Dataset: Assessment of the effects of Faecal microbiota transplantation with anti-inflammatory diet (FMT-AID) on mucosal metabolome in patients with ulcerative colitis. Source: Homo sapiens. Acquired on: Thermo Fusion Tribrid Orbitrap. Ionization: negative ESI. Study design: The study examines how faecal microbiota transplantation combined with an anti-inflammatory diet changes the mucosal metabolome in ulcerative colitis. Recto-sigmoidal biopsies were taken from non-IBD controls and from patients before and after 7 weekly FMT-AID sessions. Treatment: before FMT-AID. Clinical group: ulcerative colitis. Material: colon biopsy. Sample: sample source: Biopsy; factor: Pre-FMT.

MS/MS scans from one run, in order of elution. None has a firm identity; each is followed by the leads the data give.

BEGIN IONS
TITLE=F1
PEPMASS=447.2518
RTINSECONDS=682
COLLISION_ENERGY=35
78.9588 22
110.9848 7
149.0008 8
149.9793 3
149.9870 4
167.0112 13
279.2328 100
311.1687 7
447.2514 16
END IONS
Tentatively CCCCCC=CCC=CCCCCCCCC(=O)OCC(O)COP(=O)(O)OC or a related isomer (C22H41O7P, [M-H]-). Likely class: Glycerophospholipids.
Peak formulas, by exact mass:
447.2514 = C22H40O7P- precursor
279.2328 = C18H31O2-
167.0112 = C4H8O5P-
149.0008 = C4H6O4P-
110.9848 = CH4O4P-
78.9588 = O3P-
Ranked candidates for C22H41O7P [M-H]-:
CCCCCC=CCC=CCCCCCCCC(=O)OCC(O)COP(=O)(O)OC: 19%
CCCCCC=CCC=CCCCCCCCC(=O)OC(CO)COP(=O)(O)OC (in silico): 4%
other: 77%

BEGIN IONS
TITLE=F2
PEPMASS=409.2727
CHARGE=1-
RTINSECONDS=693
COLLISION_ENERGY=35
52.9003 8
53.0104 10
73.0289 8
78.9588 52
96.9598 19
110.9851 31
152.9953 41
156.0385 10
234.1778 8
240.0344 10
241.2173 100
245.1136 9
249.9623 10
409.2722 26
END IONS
Tentative composition C20H42O6P-.
Peak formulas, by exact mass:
409.2722 = C20H42O6P- precursor
241.2173 = C15H29O2-
152.9953 = C3H6O5P-
110.9851 = CH4O4P-
78.9588 = O3P-
73.0289 = C3H5O2-

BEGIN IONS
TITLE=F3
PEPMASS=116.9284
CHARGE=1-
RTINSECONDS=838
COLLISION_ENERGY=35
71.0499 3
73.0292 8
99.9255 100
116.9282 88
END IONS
Reads as inorganic or metal-containing ion.
